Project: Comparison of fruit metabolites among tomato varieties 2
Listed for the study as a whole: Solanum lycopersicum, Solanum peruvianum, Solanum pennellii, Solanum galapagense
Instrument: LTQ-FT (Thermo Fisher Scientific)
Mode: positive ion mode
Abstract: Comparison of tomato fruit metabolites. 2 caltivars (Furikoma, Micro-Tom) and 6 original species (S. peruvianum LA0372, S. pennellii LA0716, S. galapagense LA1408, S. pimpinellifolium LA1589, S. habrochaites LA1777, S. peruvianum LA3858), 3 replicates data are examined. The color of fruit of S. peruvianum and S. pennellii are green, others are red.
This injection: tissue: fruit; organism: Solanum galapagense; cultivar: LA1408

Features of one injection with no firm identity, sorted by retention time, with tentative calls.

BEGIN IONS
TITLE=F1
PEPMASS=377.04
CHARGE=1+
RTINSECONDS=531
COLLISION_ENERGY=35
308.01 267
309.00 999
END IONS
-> Likely inorganic or metal-containing ion. This scan alone may not settle the call.

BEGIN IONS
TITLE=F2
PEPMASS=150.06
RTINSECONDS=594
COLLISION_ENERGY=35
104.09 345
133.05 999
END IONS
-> Ion formula C5H12NO2S+; adduct and structure open. This scan alone may not settle the call.

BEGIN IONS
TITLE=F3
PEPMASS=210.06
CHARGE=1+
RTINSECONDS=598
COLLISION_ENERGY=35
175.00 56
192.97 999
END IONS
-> Ion formula C6H12NO7+; adduct and structure open. This scan alone may not settle the call.

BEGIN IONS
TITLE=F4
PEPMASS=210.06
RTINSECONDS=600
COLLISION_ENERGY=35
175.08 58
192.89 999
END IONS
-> Ion formula C6H12NO7+; adduct and structure open. This scan alone may not settle the call.

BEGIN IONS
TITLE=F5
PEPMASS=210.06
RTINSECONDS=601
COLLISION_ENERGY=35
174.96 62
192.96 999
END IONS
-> Ion formula C6H12NO7+; adduct and structure open. This scan alone may not settle the call.

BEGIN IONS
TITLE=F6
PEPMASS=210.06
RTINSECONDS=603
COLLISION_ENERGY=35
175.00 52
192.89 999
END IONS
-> Ion formula C6H12NO7+; adduct and structure open. This scan alone may not settle the call.

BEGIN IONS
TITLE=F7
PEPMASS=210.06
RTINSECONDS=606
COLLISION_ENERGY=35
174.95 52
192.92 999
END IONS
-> Ion formula C6H12NO7+; adduct and structure open. This scan alone may not settle the call.

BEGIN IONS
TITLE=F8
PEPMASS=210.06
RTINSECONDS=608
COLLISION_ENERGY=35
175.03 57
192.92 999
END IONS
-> Ion formula C6H12NO7+; adduct and structure open. This scan alone may not settle the call.

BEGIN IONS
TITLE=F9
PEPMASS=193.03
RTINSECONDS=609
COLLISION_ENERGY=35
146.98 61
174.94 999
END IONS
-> Ion formula C6H9O7+; adduct and structure open. This scan alone may not settle the call.

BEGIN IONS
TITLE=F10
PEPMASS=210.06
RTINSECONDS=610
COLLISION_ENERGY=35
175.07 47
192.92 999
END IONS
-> Ion formula C6H12NO7+; adduct and structure open. This scan alone may not settle the call.

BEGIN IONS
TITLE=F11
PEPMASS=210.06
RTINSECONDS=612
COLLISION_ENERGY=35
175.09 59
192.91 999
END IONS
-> Ion formula C6H12NO7+; adduct and structure open. This scan alone may not settle the call.

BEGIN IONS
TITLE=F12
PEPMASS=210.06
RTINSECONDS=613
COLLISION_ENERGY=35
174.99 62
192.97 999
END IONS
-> Ion formula C6H12NO7+; adduct and structure open. This scan alone may not settle the call.

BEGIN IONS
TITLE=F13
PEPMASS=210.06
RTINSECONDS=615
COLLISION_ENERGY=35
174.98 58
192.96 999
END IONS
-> Ion formula C6H12NO7+; adduct and structure open. This scan alone may not settle the call.

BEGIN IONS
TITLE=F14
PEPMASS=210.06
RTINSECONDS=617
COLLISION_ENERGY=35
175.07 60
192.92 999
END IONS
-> Ion formula C6H12NO7+; adduct and structure open. This scan alone may not settle the call.

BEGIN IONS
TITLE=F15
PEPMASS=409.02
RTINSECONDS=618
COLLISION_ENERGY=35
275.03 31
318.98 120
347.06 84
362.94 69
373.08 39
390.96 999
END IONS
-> Likely inorganic or metal-containing ion. This scan alone may not settle the call.
